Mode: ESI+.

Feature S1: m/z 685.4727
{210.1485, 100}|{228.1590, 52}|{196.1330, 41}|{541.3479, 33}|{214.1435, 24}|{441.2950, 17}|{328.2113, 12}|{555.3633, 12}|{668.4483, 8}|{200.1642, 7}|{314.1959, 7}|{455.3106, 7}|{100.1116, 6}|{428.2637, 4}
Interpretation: Likely formula C35H61N3O9 ([M+NH4]+, ion C35H65N4O9+). Class: Peptidomimetics. (p = 0.98). Eluted at 6.7 min.
Possible structures for C35H61N3O9 [M+NH4]+ (probability): Enniatin A1, CCC(C)C1C(=O)OC(C(C)C)C(=O)N(C)C(C(C)CC)C(=O)OC(C(C)C)C(=O)N(C)C(C(C)C)C(=O)OC(C(C)C)C(=O)N1C 0.10 | CCC(C)C1C(=O)OC(C(C)C)C(=O)N(C)C(CC(C)C)C(=O)OC(C(C)C)C(=O)N(C)C(C(C)C)C(=O)OC(C(C)C)C(=O)N1C 0.03 | none of these 0.87
Annotated peaks: 100.1116 C6H14N+ | 196.1330 C11H18NO2+ | 200.1642 C11H22NO2+ | 210.1485 C12H20NO2+ | 214.1435 C11H20NO3+ | 228.1590 C12H22NO3+ | 314.1959 C16H28NO5+ | 328.2113 C17H30NO5+ | 428.2637 C22H38NO7+ | 441.2950 C23H41N2O6+ | 455.3106 C24H43N2O6+ | 541.3479 C28H49N2O8+ (loss of C7H16N2O) | 555.3633 C29H51N2O8+ (loss of C6H14N2O) | 668.4483 C35H62N3O9+ (loss of NH3)

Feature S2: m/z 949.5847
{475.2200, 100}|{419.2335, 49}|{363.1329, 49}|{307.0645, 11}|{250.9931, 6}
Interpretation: Best ion formula, uncertain: C56H87O8P2+. Another ion of the same compound would help confirm this. (p = 0.73). Eluted at 7.0 min.
Annotated peaks: 307.0645 C15H17O3P2+ | 419.2335 C24H36O4P+

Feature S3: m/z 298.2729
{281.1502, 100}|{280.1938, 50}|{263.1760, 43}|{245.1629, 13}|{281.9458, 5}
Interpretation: Ion formula C18H36NO2+; adduct and structure open. A better scan would help confirm this. Much of the strong signal is not assigned to this ion. Eluted at 6.8 min.

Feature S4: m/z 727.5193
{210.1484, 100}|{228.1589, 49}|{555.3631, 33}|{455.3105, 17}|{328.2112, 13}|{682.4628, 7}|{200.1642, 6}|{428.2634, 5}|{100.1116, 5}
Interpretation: Best ion formula, uncertain: C38H71N4O9+. (p = 0.59). Eluted at 7.1 min.
Annotated peaks: 100.1116 C6H14N+ | 200.1642 C11H22NO2+ | 210.1484 C12H20NO2+ | 228.1589 C12H22NO3+ | 328.2112 C17H30NO5+ | 428.2634 C22H38NO7+ | 455.3105 C24H43N2O6+ | 555.3631 C29H51N2O8+ (loss of C9H20N2O) | 682.4628 C36H64N3O9+ (loss of C2H7N)

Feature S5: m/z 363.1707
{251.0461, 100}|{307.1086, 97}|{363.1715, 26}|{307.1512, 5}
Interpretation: Best ion formula, uncertain: C20H28O4P+. Class: Organic phosphoric acids and derivatives. (p = 0.60). Eluted at 7.0 min.
Possible structures for C20H27O4P [M+H]+ (probability): bis(4-tert-butylphenyl) hydrogen phosphate, CC(C)(C)c1ccc(OP(=O)(O)Oc2ccc(C(C)(C)C)cc2)cc1 0.17 | dibutyl (4-phenylphenyl) phosphate, CCCCOP(=O)(OCCCC)Oc1ccc(-c2ccccc2)cc1 0.06 | bis(2-tert-butylphenyl) hydrogen phosphate, CC(C)(C)c1ccccc1OP(=O)(O)Oc1ccccc1C(C)(C)C 0.03 | none of these 0.74
Annotated peaks: 251.0461 C12H12O4P+ (loss of C8H16) | 307.1086 C16H20O4P+ (loss of C4H8) | 363.1715 precursor

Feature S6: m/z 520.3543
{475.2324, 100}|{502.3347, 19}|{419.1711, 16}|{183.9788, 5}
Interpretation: Best ion formula, uncertain: C30H51NO4P+. A better scan would help confirm this. Much of the strong signal is not assigned to this ion. Eluted at 7.0 min.

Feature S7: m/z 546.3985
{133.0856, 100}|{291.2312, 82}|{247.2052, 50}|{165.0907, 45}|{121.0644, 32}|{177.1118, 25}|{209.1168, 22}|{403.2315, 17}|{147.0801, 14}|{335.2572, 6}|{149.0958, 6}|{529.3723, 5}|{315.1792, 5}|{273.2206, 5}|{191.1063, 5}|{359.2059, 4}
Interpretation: Tentatively CCCCCCCCCc1ccc(OCCOCCOCCOCCOCCOCCOCCO)cc1 or a related isomer (C29H52O8, [M+NH4]+). (p = 0.51). Eluted at 6.8 min.
Possible structures for C29H52O8 [M+NH4]+ (probability): CCCCCCCCCc1ccc(OCCOCCOCCOCCOCCOCCOCCO)cc1 0.21 | CCCCCCC(C)(C)c1ccc(OCCOCCOCCOCCOCCOCCOCCO)cc1 0.17 | none of these 0.62
Annotated peaks: 121.0644 C8H9O+ | 147.0801 C10H11O+ | 149.0958 C10H13O+ | 165.0907 C10H13O2+ | 191.1063 C12H15O2+ | 209.1168 C12H17O3+ | 247.2052 C17H27O+ | 273.2206 C19H29O+ | 291.2312 C19H31O2+ | 315.1792 C16H27O6+ | 359.2059 C18H31O7+ (loss of C11H25NO) | 403.2315 C20H35O8+ (loss of C9H21N) | 529.3723 C29H53O8+ (loss of NH3)

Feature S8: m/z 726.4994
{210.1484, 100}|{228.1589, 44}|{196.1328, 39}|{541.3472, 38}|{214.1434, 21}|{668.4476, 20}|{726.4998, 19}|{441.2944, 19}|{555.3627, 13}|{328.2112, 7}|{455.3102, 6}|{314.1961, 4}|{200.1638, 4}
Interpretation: Best ion formula, uncertain: C37H68N5O9+. Another ion of the same compound would help confirm this. (p = 0.87). Eluted at 6.8 min.
Annotated peaks: 196.1328 C11H18NO2+ | 200.1638 C11H22NO2+ | 210.1484 C12H20NO2+ | 214.1434 C11H20NO3+ | 228.1589 C12H22NO3+ | 441.2944 C23H41N2O6+ | 455.3102 C24H43N2O6+ | 541.3472 C28H49N2O8+ (loss of C9H19N3O) | 555.3627 C29H51N2O8+ (loss of C8H17N3O) | 668.4476 C35H62N3O9+ (loss of C2H6N2) | 726.4998 precursor

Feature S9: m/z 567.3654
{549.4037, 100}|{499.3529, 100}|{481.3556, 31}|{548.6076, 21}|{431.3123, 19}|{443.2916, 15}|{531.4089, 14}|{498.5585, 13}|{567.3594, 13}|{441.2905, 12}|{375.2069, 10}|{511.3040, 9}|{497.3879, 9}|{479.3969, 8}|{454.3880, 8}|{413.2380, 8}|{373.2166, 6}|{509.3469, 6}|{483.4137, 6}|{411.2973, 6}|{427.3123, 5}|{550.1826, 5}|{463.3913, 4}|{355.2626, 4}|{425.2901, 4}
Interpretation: Ion formula C35H51O6+; adduct and structure open. A better scan would help confirm this. Much of the strong signal is not assigned to this ion. Eluted at 6.7 min.

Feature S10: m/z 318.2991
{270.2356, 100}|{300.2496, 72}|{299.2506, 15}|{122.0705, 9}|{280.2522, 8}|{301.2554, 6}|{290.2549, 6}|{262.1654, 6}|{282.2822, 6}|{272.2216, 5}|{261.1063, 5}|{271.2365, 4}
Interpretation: Best ion formula, uncertain: C18H40NO3+. Much of the strong signal is not assigned to this ion. Eluted at 6.8 min.

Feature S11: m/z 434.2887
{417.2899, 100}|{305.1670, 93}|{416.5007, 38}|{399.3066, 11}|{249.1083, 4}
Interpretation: Best ion formula, uncertain: C25H40NO5+. Much of the strong signal is not assigned to this ion. Eluted at 6.8 min.

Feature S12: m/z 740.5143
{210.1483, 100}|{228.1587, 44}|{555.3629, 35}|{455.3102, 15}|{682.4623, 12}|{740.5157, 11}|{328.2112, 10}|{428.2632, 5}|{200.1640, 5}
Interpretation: Best ion formula, uncertain: C38H70N5O9+. Another ion of the same compound would help confirm this. (p = 0.84). Eluted at 7.1 min.
Annotated peaks: 200.1640 C11H22NO2+ | 210.1483 C12H20NO2+ | 228.1587 C12H22NO3+ | 428.2632 C22H38NO7+ | 455.3102 C24H43N2O6+ | 555.3629 C29H51N2O8+ (loss of C9H19N3O) | 682.4623 C36H64N3O9+ (loss of C2H6N2) | 740.5157 precursor

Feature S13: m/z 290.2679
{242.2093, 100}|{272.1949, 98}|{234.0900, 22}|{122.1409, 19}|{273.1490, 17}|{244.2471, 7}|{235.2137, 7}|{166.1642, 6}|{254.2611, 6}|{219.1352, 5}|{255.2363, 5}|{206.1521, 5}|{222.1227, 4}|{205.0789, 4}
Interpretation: Best ion formula, uncertain: C16H36NO3+. A better scan would help confirm this. Much of the strong signal is not assigned to this ion. Eluted at 6.8 min.

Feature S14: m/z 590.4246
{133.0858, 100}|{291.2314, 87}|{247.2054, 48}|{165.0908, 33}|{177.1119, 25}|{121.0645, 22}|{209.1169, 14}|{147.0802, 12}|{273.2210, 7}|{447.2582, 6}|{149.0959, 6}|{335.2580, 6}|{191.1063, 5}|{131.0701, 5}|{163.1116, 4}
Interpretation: Tentatively CCCCCCCCCc1ccc(OCCOCCOCCOCCOCCOCCOCCOCCO)cc1 or a related isomer (C31H56O9, [M+NH4]+). (p = 0.52). Eluted at 6.7 min.
Possible structures for C31H56O9 [M+NH4]+ (probability): CCCCCCCCCc1ccc(OCCOCCOCCOCCOCCOCCOCCOCCO)cc1 0.32 | CCCCCCC(C)(C)c1ccc(OCCOCCOCCOCCOCCOCCOCCOCCO)cc1 0.06 | CCC(C)CCC(CC)c1ccc(OCCOCCOCCOCCOCCOCCOCCOCCO)cc1 0.04 | CCCCC(CCCC)c1ccc(OCCOCCOCCOCCOCCOCCOCCOCCO)cc1 0.04 | CCCCCC(C)(CC)c1ccc(OCCOCCOCCOCCOCCOCCOCCOCCO)cc1 0.03 | none of these 0.51
Annotated peaks: 121.0645 C8H9O+ | 131.0701 C6H11O3+ | 147.0802 C10H11O+ | 149.0959 C10H13O+ | 163.1116 C11H15O+ | 165.0908 C10H13O2+ | 191.1063 C12H15O2+ | 209.1169 C12H17O3+ | 247.2054 C17H27O+ | 273.2210 C19H29O+ | 291.2314 C19H31O2+ | 447.2582 C22H39O9+ (loss of C9H21N)

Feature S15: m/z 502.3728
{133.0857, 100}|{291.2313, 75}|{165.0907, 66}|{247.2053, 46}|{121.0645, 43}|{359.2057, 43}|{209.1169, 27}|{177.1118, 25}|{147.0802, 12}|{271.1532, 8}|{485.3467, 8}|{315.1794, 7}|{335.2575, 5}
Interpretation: Tentatively CCCCCCCCCc1ccc(OCCOCCOCCOCCOCCOCCO)cc1 or a related isomer (C27H48O7, [M+NH4]+). Class: Benzene and substituted derivatives. (p = 0.52). Eluted at 6.9 min.
Possible structures for C27H48O7 [M+NH4]+ (probability): CCCCCCCCCc1ccc(OCCOCCOCCOCCOCCOCCO)cc1 0.37 | CCCCCCC(C)(C)c1ccc(OCCOCCOCCOCCOCCOCCO)cc1 0.29 | CCC(C)CCC(CC)c1ccc(OCCOCCOCCOCCOCCOCCO)cc1 0.04 | none of these 0.30
Annotated peaks: 121.0645 C8H9O+ | 147.0802 C10H11O+ | 165.0907 C10H13O2+ | 209.1169 C12H17O3+ | 247.2053 C17H27O+ | 271.1532 C14H23O5+ | 315.1794 C16H27O6+ (loss of C11H25NO) | 359.2057 C18H31O7+ (loss of C9H21N) | 485.3467 C27H49O7+ (loss of NH3)

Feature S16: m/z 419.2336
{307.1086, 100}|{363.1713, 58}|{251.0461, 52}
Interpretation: Tentatively CC(C)(C)c1ccc(OP(=O)(O)Oc2ccccc2C(C)(C)C)c(C(C)(C)C)c1 or a related isomer (C24H35O4P, [M+H]+). Class: Organic phosphoric acids and derivatives. (p = 0.51). Eluted at 7.0 min.
Possible structures for C24H35O4P [M+H]+ (probability): CC(C)(C)c1ccc(OP(=O)(O)Oc2ccccc2C(C)(C)C)c(C(C)(C)C)c1 0.22 | CC(C)(C)c1ccc(OP(=O)(O)Oc2ccc(C(C)(C)C)cc2C(C)(C)C)cc1 (in silico) 0.05 | none of these 0.73
Annotated peaks: 251.0461 C12H12O4P+ (loss of C12H24) | 307.1086 C16H20O4P+ (loss of C8H16) | 363.1713 C20H28O4P+ (loss of C4H8)

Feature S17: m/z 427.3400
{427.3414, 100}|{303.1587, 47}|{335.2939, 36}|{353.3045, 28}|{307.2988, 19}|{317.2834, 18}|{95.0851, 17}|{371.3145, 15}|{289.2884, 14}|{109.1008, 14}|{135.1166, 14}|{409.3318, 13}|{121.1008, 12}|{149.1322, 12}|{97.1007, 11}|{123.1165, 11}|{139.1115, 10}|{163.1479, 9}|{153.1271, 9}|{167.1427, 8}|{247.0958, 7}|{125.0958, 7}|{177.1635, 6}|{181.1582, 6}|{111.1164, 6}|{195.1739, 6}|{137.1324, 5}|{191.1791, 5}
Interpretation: Best ion formula, uncertain: C25H47O5+. (p = 0.80). Eluted at 6.9 min.
Annotated peaks: 95.0851 C7H11+ | 97.1007 C7H13+ | 109.1008 C8H13+ | 111.1164 C8H15+ | 121.1008 C9H13+ | 123.1165 C9H15+ | 125.0958 C8H13O+ | 135.1166 C10H15+ | 137.1324 C10H17+ | 139.1115 C9H15O+ | 149.1322 C11H17+ | 153.1271 C10H17O+ | 163.1479 C12H19+ | 167.1427 C11H19O+ | 177.1635 C13H21+ | 181.1582 C12H21O+ | 191.1791 C14H23+ | 195.1739 C13H23O+ | 289.2884 C21H37+ (loss of C4H10O5) | 307.2988 C21H39O+ (loss of C4H8O4) | 317.2834 C22H37O+ (loss of C3H10O4) | 335.2939 C22H39O2+ (loss of C3H8O3) | 353.3045 C22H41O3+ (loss of C3H6O2) | 371.3145 C22H43O4+ (loss of C3H4O) | 409.3318 C25H45O4+ (loss of H2O) | 427.3414 precursor

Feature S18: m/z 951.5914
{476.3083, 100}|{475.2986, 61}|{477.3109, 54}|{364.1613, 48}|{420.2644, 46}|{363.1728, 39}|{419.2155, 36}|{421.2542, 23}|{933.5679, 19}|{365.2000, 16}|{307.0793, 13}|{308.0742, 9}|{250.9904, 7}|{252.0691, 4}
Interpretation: Best ion formula, uncertain: C56H87O8P2+. What was isolated is the M+2 isotope of that ion. (p = 0.66). Eluted at 7.0 min.

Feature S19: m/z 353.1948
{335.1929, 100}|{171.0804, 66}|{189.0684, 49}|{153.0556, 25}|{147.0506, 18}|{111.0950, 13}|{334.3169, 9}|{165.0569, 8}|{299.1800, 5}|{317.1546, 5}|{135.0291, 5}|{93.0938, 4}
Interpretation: Ion formula C19H29O6+; adduct and structure open. A better scan would help confirm this. Eluted at 6.7 min.

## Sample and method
Source given for the study: soil microbial community
Mass spectrometer: LTQ Orbitrap Velos Pro
Preparation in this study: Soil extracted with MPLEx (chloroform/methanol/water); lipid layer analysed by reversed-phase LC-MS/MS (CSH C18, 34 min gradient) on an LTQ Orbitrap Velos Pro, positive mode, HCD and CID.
Material: arid grassland soil
Treatment: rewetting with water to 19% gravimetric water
Time: 90 min after wet-up
Method: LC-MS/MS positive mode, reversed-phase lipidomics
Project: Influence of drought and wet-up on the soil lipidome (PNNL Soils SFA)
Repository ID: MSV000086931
